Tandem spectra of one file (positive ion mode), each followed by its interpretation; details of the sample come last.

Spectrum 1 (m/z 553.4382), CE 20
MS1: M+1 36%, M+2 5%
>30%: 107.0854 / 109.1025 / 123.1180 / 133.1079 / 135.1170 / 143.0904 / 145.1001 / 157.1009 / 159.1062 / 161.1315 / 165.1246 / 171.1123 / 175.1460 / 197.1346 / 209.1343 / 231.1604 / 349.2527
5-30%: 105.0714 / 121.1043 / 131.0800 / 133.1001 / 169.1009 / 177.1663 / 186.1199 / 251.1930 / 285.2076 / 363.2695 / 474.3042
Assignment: Tentative composition C40H57O+. A better scan would help confirm this. Some main peaks are unassigned, so the spectrum may be mixed. RT 6.5 min.

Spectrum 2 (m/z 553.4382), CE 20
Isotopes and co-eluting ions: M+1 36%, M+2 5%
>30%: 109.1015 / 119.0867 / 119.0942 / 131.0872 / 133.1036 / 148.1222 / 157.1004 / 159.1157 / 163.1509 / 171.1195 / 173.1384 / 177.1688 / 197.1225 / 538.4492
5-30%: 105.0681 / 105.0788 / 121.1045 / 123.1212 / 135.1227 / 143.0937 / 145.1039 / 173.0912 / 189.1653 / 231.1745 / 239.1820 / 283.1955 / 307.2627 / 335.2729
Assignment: Tentative composition C40H57O+. A better scan would help confirm this. Some main peaks are unassigned, so the spectrum may be mixed. RT 6.5 min.

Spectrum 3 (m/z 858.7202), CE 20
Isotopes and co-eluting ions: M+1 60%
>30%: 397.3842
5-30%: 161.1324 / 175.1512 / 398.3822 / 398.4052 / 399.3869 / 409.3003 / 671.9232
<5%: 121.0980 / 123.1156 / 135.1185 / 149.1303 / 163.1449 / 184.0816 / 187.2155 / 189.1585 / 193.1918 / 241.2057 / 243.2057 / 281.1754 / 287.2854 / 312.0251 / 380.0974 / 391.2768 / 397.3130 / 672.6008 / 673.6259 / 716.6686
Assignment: [M+NH4]+ of C53H92O7; probably Sitoindoside II, CCCCCCCCC=CCCCCCCCC(=O)OCC1OC(OC2CCC3(C)C(=CCC4C3CCC3(C)C(C(C)CCC(CC)C(C)C)CCC43)C2)C(O)C(O)C1O or a near isomer. RT 6.3 min.
Candidates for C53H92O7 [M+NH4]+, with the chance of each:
Sitoindoside II, CCCCCCCCC=CCCCCCCCC(=O)OCC1OC(OC2CCC3(C)C(=CCC4C3CCC3(C)C(C(C)CCC(CC)C(C)C)CCC43)C2)C(O)C(O)C1O (43%)
CCCCCCCCCCCCCCCCCCC(=O)OCC1OC(OC2CCC3(C)C(=CCC4C3CCC3(C)C(C(C)C=CC(C)C(C)C)CCC43)C2)C(O)C(O)C1O (4%)
CCCCCCCCCC=CCCCCCCCC(=O)OCC1OC(OC2CCC3(C)C(=CCC4C3CCC3(C)C(C(C)CCC(C)C(C)C)CCC43)C2)C(O)C(O)C1O (4%)
not listed (49%)
Annotated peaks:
161.1324 C12H17+
281.1754 C16H25O4+
397.3842 C29H49+

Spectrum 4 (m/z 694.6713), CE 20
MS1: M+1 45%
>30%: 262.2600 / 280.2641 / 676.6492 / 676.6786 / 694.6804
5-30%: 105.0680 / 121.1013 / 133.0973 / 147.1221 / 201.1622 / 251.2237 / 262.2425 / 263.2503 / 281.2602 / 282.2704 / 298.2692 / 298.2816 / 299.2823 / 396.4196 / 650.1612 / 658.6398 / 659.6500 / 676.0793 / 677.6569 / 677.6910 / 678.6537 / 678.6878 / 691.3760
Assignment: Tentative composition C44H88NO4+. A better scan would help confirm this. Some main peaks are unassigned, so the spectrum may be mixed. RT 6.4 min.

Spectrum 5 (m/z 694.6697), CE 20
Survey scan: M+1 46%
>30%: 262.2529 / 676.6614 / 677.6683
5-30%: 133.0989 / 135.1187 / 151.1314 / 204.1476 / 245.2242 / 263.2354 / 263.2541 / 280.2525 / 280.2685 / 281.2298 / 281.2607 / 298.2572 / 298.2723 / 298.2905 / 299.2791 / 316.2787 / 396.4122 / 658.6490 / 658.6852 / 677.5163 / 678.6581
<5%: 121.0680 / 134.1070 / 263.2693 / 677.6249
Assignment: Tentative composition C44H88NO4+. A better scan would help confirm this. RT 6.4 min.
Annotated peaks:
262.2529 C18H32N+
263.2354 C18H31O+
298.2723 C18H36NO2+
658.6490 C44H84NO2+ loss of 2 H2O
676.6614 C44H86NO3+ loss of H2O

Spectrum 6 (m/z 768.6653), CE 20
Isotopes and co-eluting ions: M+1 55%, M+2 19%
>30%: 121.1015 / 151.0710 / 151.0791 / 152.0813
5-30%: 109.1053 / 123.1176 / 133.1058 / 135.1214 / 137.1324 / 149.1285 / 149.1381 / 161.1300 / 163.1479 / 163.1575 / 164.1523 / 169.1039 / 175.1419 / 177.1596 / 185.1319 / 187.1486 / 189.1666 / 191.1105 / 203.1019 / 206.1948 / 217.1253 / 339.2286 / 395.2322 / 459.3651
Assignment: Ion formula C53H86NO2+; adduct and structure open. A better scan would help confirm this. Some main peaks are unassigned, so the spectrum may be mixed. RT 6.3 min.

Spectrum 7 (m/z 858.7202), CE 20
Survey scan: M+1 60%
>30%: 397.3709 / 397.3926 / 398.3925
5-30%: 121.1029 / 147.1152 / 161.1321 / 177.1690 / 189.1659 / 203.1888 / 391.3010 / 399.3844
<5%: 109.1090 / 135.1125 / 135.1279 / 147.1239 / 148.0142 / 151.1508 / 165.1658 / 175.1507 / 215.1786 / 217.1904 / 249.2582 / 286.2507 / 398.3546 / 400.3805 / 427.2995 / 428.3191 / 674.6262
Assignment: Tentative composition C53H96NO7+. Likely class: Steroids and steroid derivatives. RT 6.3 min.
Annotated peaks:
161.1321 C12H17+
215.1786 C16H23+
391.3010 C28H39O+
399.3844 C25H51O3+
674.6262 C40H84NO6+ loss of C13H12O

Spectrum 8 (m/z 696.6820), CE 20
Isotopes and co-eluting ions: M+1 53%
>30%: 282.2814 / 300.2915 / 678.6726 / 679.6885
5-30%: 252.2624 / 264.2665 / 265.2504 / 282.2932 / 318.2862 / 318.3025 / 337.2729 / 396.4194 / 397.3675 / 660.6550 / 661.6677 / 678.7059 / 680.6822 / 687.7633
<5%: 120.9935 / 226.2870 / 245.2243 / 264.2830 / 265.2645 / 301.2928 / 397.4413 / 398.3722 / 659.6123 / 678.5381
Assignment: Tentatively the lipid Cer 44:0;O3 (C44H89NO4, [M+H]+). A better scan would help confirm this. RT 6.6 min.
Annotated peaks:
264.2665 C18H34N+
265.2504 C18H33O+
282.2814 C18H36NO+
300.2915 C18H38NO2+
318.3025 C18H40NO3+
337.2729 C21H37O3+
396.4194 C26H54NO+
397.3675 C25H49O3+
397.4413 C27H57O+
678.6726 C44H88NO3+ loss of H2O

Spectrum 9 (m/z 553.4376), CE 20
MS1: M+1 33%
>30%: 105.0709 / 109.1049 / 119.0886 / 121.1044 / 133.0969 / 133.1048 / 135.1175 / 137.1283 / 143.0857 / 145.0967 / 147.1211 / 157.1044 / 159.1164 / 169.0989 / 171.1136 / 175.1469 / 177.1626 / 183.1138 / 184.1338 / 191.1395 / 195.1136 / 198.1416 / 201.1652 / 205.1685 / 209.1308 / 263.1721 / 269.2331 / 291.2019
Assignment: Tentative composition C40H57O+. A better scan would help confirm this. Some main peaks are unassigned, so the spectrum may be mixed. RT 6.5 min.

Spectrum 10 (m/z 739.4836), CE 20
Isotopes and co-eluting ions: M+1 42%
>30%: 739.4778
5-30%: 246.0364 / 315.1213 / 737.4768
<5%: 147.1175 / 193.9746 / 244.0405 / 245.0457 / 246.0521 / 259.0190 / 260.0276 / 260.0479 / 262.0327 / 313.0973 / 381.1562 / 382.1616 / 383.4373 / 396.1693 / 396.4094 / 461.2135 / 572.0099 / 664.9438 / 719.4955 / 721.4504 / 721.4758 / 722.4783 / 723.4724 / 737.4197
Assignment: Precursor loses H2O to 721.4758. Small ions: 147.1175 C11H15+. Formula candidates: C43H67N2O8+ 0.13. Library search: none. RT 6.4 min.

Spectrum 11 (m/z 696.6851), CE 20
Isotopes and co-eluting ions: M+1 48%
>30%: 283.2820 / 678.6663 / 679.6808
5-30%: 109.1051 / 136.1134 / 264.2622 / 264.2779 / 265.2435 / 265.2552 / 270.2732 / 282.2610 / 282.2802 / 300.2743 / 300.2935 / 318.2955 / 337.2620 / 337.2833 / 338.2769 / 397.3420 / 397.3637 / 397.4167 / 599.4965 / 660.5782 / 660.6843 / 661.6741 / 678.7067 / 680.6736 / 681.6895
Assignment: Tentative composition C44H90NO4+. RT 6.6 min.

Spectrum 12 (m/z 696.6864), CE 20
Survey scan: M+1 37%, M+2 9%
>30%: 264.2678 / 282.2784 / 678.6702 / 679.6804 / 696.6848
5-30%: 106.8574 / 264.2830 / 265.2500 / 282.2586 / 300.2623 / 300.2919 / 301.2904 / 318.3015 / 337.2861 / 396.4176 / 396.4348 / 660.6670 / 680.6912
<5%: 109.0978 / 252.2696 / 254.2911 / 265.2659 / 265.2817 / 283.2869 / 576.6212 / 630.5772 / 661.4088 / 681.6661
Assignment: Tentatively the lipid Cer 44:0;O3 (C44H89NO4, [M+H]+). RT 6.6 min.
Annotated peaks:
264.2678 C18H34N+
282.2784 C18H36NO+
300.2919 C18H38NO2+
301.2904 C22H37+
318.3015 C18H40NO3+
396.4176 C26H54NO+
660.6670 C44H86NO2+ loss of 2 H2O
678.6702 C44H88NO3+ loss of H2O
696.6848 C44H90NO4+ precursor

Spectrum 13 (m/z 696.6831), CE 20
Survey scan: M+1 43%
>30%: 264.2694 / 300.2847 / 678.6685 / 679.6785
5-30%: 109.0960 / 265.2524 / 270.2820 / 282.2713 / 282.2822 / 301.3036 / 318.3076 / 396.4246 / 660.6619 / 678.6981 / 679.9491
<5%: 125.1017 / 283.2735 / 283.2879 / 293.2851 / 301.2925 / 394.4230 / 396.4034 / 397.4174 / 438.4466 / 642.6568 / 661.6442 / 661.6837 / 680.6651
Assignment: Ion formula C44H90NO4+; adduct and structure open. A better scan would help confirm this. RT 6.6 min.

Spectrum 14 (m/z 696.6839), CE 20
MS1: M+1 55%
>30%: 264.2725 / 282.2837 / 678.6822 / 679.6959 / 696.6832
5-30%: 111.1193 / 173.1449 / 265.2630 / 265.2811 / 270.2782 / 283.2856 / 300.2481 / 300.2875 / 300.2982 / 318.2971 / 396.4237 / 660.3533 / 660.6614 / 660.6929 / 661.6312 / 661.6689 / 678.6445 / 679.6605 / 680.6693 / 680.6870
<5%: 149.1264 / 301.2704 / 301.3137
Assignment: Tentative composition C44H90NO4+. RT 6.6 min.

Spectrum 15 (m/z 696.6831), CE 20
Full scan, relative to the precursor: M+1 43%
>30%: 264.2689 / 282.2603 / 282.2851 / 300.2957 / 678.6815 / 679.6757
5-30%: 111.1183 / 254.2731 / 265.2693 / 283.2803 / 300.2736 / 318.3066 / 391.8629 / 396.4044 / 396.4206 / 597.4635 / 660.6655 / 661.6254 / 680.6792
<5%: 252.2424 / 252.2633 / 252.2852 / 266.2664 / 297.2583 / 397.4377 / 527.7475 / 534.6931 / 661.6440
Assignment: Tentatively the lipid Cer 44:0;O3 (C44H89NO4, [M+H]+). RT 6.6 min.

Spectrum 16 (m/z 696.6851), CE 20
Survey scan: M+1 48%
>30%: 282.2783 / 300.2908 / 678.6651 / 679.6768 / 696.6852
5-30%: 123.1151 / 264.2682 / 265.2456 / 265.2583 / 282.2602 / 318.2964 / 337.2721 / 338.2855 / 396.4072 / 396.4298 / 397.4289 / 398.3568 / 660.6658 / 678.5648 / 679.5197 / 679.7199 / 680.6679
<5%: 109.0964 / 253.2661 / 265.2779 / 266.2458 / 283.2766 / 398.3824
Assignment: Tentative composition C44H90NO4+. RT 6.6 min.

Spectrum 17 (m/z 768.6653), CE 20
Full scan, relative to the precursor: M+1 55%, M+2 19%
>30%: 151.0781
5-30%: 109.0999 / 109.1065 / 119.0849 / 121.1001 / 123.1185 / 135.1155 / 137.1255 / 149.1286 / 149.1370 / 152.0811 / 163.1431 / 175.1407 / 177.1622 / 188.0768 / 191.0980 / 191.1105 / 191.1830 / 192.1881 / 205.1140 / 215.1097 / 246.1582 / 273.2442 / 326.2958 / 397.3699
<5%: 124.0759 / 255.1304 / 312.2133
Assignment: Ion formula C53H86NO2+; adduct and structure open. A better scan would help confirm this. Some main peaks are unassigned, so the spectrum may be mixed. RT 6.3 min.

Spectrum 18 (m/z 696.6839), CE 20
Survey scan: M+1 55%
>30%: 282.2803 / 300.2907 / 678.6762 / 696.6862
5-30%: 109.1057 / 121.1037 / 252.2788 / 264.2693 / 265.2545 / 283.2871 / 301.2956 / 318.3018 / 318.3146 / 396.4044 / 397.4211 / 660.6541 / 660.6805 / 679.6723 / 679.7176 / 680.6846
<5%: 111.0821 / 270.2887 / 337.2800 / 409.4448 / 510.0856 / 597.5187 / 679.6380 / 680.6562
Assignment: Tentatively the lipid Cer 44:0;O3 (C44H89NO4, [M+H]+). RT 6.6 min.
Annotated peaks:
264.2693 C18H34N+
265.2545 C18H33O+
282.2803 C18H36NO+
300.2907 C18H38NO2+
318.3018 C18H40NO3+
318.3146 C22H40N+
678.6762 C44H88NO3+ loss of H2O
680.6562 C43H86NO4+ loss of CH4
696.6862 C44H90NO4+ precursor

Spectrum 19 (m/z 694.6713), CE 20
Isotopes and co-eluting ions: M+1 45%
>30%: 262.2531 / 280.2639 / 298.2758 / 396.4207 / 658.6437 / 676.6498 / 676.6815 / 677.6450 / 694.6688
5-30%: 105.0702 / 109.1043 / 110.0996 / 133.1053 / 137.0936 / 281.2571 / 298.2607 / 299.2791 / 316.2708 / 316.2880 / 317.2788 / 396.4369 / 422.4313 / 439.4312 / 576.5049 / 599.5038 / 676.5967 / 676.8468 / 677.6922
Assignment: Tentative composition C44H88NO4+. RT 6.4 min.

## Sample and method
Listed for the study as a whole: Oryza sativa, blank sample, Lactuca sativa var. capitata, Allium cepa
Instrument: Waters Xevo G2 Q-Tof
Sample: tissue: leaf, stem; organism: Allium fistulosum
Project: Food lipidomics for 155 agricultural plant products
